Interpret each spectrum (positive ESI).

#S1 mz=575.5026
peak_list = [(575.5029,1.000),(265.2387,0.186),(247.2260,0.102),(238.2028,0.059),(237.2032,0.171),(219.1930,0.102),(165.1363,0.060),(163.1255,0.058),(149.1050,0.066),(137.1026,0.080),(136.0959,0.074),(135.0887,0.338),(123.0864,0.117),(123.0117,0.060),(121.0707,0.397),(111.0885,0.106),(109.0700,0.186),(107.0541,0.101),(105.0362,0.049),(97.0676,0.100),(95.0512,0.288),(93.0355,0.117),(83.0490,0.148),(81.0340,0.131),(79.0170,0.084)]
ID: Fragments with one fitting formula: 83.0490 C5H7O+, 81.0340 C5H5O+. Retention 6.7 min.

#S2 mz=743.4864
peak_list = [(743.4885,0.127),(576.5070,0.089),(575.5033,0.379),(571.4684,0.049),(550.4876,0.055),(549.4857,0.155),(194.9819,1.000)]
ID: Ion formula probably C38H73NaO10P+. Retention 6.5 min.
Peak formulas, by exact mass: 743.4885 = precursor | 575.5033 = C37H67O4+ | 571.4684 = C35H64NaO4+ | 549.4857 = C33H66NaO4+

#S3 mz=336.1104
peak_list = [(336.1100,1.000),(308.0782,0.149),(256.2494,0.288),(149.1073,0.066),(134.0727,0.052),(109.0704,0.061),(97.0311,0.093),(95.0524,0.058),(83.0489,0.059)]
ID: Neutral losses: C2H4 to 308.0782. Fragments with one fitting formula: 149.1073 C9H13N2+, 83.0489 C5H7O+. Retention 6.7 min.

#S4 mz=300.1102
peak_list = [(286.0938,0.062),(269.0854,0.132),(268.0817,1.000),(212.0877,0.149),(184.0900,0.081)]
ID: Formula candidates: C14H22NO2S2+ 0.12. Retention 4.2 min.

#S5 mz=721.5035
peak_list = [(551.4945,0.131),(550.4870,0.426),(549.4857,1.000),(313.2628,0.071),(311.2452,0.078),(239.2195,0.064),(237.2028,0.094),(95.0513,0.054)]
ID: The ion is C38H74O10P+. Retention 6.5 min.

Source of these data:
Acquired on: impact HD
Sample: run type: pooled QC
Dataset: Human Skin Microbiome Isolates
Repository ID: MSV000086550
